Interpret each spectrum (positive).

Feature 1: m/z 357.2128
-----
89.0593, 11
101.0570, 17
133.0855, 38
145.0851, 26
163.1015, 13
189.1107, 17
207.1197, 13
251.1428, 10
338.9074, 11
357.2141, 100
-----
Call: Best ion formula, uncertain: C15H33O9+. Observed at 2.2 min.

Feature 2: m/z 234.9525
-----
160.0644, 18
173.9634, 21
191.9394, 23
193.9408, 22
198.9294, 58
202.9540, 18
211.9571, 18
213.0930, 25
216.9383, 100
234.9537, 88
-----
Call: Likely inorganic or metal-containing ion. This scan alone may not settle the call. (p = 0.76). Observed at 2.2 min.

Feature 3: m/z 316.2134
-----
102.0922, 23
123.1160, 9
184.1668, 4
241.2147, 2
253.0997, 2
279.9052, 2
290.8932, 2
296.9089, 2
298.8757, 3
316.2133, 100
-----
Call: Likely formula C16H29NO5 ([M+H]+, ion C16H30NO5+). This scan alone may not settle the call. (p = 0.84). Observed at 2.2 min.
Assigned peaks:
  102.0922 = C5H12NO+
  123.1160 = C9H15+
  241.2147 = C15H29O2+
  316.2133 = precursor
Structure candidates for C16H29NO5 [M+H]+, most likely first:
  0.09 COC(=O)CCC(=O)OCCN1C(C)(C)CC(O)CC1(C)C
  0.03 CC1(C)CC(OC(=O)CCCC(=O)O)CC(C)(C)N1CCO (in silico)
  0.88 something else

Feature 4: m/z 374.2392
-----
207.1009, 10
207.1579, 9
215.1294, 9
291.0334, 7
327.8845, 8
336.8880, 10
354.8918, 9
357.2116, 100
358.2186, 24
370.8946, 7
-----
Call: Likely formula C15H32O9 ([M+NH4]+, ion C15H36NO9+). This scan alone may not settle the call. (p = 0.91). Observed at 2.2 min.
Assigned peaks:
  207.1579 = C10H23O4+
  357.2116 = C15H33O9+
Structure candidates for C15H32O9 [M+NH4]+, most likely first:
  0.05 OCCOCCOCCOCCOCC(O)COCCOCCO (in silico)
  0.05 1,3-bis[2-[2-(2-hydroxyethoxy)ethoxy]ethoxy]propan-2-ol, OCCOCCOCCOCC(O)COCCOCCOCCO
  0.03 OCCOCCOCCOCCOCCOCC(O)COCCO (in silico)
  0.87 something else

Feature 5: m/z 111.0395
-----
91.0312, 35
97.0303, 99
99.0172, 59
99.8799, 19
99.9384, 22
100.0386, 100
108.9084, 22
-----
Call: No confident match or formula. Observed at 2.3 min.

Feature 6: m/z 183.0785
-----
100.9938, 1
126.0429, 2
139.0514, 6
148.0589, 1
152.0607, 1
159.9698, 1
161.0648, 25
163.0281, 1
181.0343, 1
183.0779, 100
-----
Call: Likely inorganic or metal-containing ion. This scan alone may not settle the call. (p = 0.78). Observed at 2.3 min.

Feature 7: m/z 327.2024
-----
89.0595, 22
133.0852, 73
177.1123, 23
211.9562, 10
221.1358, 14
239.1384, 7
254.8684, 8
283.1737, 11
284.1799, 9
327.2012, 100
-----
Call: [M+H]+ of C14H30O8; best candidate, uncertain: heptaethylene glycol, OCCOCCOCCOCCOCCOCCOCCO. Likely class: Organooxygen compounds. (p = 0.58). Observed at 2.4 min.
Assigned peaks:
  89.0595 = C4H9O2+
  133.0852 = C6H13O3+
  177.1123 = C8H17O4+
  283.1737 = C12H27O7+
  327.2012 = precursor
Structure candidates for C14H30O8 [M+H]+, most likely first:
  0.58 heptaethylene glycol, OCCOCCOCCOCCOCCOCCOCCO
  0.42 something else

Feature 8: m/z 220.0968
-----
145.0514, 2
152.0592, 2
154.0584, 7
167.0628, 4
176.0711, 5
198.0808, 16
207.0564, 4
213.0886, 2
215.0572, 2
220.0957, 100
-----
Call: Best ion formula, uncertain: C12H14NO3+. This scan alone may not settle the call. Observed at 2.4 min.

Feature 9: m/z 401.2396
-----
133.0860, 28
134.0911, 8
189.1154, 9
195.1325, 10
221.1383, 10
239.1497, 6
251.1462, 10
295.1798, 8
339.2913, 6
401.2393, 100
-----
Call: Best ion formula, uncertain: C17H37O10+. Observed at 2.4 min.

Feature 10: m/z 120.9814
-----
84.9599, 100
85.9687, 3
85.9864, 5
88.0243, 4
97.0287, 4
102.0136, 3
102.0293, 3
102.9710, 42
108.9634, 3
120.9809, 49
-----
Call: Likely inorganic or metal-containing ion. This scan alone may not settle the call. (p = 0.67). Observed at 2.4 min.

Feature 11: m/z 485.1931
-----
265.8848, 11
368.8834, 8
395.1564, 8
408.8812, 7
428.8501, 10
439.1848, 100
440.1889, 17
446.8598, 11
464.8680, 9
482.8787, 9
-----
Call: Mass differences fit CH2O2 to 439.1848. Formula candidates: C18H33N2O13+ 0.09. Observed at 2.4 min.

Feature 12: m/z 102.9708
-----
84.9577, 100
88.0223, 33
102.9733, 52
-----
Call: Likely inorganic or metal-containing ion. This scan alone may not settle the call. (p = 0.76). Observed at 2.4 min.

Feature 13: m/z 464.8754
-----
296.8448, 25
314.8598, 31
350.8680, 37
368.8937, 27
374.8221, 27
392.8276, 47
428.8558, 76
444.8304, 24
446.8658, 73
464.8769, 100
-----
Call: Mass differences fit H2O to 446.8658, 2 H2O to 428.8558. Observed at 2.4 min.

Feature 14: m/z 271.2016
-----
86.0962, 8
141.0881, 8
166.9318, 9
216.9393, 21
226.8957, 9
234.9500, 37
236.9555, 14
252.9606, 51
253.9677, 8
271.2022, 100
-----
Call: The ion is C14H27N2O3+. This scan alone may not settle the call. Some main peaks are unassigned, so the spectrum may be mixed. Observed at 2.4 min.

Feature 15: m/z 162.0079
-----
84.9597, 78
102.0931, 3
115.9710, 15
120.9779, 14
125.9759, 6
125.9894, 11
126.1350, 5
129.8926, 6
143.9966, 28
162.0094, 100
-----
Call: Likely inorganic or metal-containing ion. (p = 0.80). Observed at 2.4 min.

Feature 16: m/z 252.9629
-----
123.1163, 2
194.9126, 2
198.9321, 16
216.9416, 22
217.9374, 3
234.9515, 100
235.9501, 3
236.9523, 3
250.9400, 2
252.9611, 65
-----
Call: Likely inorganic or metal-containing ion. (p = 0.80). Observed at 2.7 min.

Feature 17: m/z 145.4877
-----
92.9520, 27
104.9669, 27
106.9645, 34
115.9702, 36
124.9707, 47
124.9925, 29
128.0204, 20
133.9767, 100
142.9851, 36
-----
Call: Likely inorganic or metal-containing ion. (p = 0.80). Observed at 2.7 min.

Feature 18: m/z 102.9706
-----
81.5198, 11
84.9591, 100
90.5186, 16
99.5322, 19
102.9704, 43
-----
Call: Likely inorganic or metal-containing ion. This scan alone may not settle the call. (p = 0.78). Observed at 2.7 min.

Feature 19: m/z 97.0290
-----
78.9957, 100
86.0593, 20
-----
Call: Best ion formula, uncertain: C5H5O2+. This scan alone may not settle the call. Observed at 2.8 min.

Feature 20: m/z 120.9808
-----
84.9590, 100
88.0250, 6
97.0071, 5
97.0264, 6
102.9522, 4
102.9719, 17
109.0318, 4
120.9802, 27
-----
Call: Likely inorganic or metal-containing ion. (p = 0.80). Observed at 2.8 min.

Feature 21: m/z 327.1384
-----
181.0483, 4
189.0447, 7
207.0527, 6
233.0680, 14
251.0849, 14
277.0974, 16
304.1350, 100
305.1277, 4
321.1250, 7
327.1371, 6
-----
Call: Likely metal adduct ion. (p = 0.56). Observed at 2.9 min.

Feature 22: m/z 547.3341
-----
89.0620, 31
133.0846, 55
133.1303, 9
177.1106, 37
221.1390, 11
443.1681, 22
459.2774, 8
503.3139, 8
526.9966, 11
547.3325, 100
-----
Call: [M+H]+ of C24H50O13; best candidate, uncertain: dodecaethylene glycol, OCCOCCOCCOCCOCCOCCOCCOCCOCCOCCOCCOCCO. Likely class: Organooxygen compounds. (p = 0.60). Observed at 2.9 min.
Assigned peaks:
  133.0846 = C6H13O3+
  177.1106 = C8H17O4+
  221.1390 = C10H21O5+
  459.2774 = C20H43O11+
  547.3325 = precursor
Structure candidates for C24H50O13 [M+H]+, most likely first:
  0.60 dodecaethylene glycol, OCCOCCOCCOCCOCCOCCOCCOCCOCCOCCOCCOCCO
  0.12 OCCOCCOCCOCCOCCOCCCCOCCOCCOCCOCCOCCOO
  0.04 COC(COCCOCCOCCOCCOCCOCCOCCOCCOCCOCCO)OC
  0.24 something else

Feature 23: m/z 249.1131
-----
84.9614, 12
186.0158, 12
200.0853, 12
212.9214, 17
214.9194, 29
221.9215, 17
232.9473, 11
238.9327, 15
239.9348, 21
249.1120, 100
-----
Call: Best ion formula, uncertain: C14H17O4+. This scan alone may not settle the call. Some main peaks are unassigned, so the spectrum may be mixed. Observed at 2.9 min.

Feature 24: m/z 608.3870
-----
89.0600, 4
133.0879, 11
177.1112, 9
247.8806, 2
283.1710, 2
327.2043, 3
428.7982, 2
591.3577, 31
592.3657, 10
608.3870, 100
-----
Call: Best ion formula, uncertain: C26H58NO14+. (p = 0.75). Observed at 3.0 min.
Assigned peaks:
  89.0600 = C4H9O2+
  177.1112 = C8H17O4+
  283.1710 = C19H23O2+
  591.3577 = C26H55O14+
  608.3870 = precursor

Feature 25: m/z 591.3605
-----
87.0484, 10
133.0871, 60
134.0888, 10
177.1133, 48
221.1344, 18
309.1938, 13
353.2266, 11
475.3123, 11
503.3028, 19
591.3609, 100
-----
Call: Likely HO-PEG13-OH, OCCOCCOCCOCCOCCOCCOCCOCCOCCOCCOCCOCCOCCO (C26H54O14, [M+H]+). (p = 0.83). Observed at 3.0 min.
Assigned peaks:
  133.0871 = C6H13O3+
  177.1133 = C8H17O4+
  221.1344 = C17H17+
  309.1938 = C14H29O7+
  503.3028 = C22H47O12+
  591.3609 = precursor
Structure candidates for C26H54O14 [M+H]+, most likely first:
  0.83 HO-PEG13-OH, OCCOCCOCCOCCOCCOCCOCCOCCOCCOCCOCCOCCOCCO
  0.17 something else

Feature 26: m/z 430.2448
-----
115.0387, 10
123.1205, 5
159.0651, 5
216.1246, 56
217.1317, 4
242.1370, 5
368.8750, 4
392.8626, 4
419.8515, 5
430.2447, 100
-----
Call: [M+H]+ of C21H35NO8; best candidate, uncertain: COC(=O)CCC(=O)OCCN1C(C)(C)CC(OC(=O)CCC(=O)OC)CC1(C)C. Likely class: Carboxylic acids and derivatives. This scan alone may not settle the call. (p = 0.61). Observed at 3.0 min.
Assigned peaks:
  115.0387 = C5H7O3+
  159.0651 = C7H11O4+
  216.1246 = C10H18NO4+
  242.1370 = C12H20NO4+
  430.2447 = precursor
Structure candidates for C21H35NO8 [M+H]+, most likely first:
  0.61 COC(=O)CCC(=O)OCCN1C(C)(C)CC(OC(=O)CCC(=O)OC)CC1(C)C
  0.39 something else

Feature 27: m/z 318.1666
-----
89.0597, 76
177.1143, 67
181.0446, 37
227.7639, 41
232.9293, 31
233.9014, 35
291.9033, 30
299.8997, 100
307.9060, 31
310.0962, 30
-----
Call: Best ion formula, uncertain: C16H25NNaO4+. This ion alone may not settle the call. Some main peaks are unassigned, so the spectrum may be mixed. Observed at 3.0 min.

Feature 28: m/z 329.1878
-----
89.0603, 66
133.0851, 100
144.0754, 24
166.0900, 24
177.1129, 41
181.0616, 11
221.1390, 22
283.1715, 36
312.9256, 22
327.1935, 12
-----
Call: Best ion formula, uncertain: C19H25N2O3+. This scan alone may not settle the call. (p = 0.68). Observed at 3.0 min.
Assigned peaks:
  181.0616 = C8H9N2O3+

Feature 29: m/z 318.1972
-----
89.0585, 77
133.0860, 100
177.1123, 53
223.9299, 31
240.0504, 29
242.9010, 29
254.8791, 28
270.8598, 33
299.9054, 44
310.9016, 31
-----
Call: Unknown. Observed at 3.0 min.

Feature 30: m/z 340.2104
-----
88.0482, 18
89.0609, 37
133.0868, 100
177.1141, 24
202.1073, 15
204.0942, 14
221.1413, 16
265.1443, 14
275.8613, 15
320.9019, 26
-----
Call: Formula candidates: C18H30NO5+ 0.10. Observed at 3.1 min.

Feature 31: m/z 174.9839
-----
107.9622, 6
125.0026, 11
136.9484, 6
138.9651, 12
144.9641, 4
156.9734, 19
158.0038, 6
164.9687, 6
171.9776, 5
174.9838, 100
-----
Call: Likely inorganic or metal-containing ion. This scan alone may not settle the call. (p = 0.78). Observed at 3.1 min.

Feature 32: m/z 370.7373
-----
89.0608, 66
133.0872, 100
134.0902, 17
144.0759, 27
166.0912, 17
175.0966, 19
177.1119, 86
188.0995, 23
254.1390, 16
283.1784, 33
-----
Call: Unassigned. Observed at 3.2 min.

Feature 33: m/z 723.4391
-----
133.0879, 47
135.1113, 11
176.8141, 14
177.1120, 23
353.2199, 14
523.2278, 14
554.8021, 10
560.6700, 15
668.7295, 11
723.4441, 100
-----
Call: [M+H]+ of C32H66O17; best candidate, uncertain: HO-PEG16-OH, OCCOCCOCCOCCOCCOCCOCCOCCOCCOCCOCCOCCOCCOCCOCCOCCO. Observed at 3.2 min.

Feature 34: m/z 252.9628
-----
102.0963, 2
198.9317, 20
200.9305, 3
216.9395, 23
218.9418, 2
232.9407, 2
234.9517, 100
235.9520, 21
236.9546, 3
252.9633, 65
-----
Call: Likely inorganic or metal-containing ion. (p = 0.80). Observed at 3.2 min.

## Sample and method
Sample origin: Homo sapiens
Instrument: maXis
Study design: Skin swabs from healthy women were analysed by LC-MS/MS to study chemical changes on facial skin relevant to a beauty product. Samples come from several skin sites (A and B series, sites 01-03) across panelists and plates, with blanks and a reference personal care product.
Material: facial skin swab
Clinical group: healthy
Extract: ethanol-water 1:1
Method: C18 reverse phase, ESI positive, maXis
Dataset: Shiseido skin samples
Repository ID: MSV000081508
